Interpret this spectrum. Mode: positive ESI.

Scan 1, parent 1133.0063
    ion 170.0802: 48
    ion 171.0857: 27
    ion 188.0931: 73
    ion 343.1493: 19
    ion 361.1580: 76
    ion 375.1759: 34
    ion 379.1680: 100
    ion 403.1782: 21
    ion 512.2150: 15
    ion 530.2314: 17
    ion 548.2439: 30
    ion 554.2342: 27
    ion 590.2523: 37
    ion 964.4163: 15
Unassigned. Eluted at 138 s.

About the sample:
Source: Homo sapiens
Acquired on: maXis impact HD
Preparation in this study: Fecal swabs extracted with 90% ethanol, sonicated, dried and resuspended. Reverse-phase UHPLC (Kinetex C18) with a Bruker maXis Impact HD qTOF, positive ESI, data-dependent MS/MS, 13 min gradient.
Extract: 90% ethanol-water
Method: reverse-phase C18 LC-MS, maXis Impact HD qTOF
Material: stool (fecal swab)
Data set: American Gut Phase 1 - Metabolomics
MassIVE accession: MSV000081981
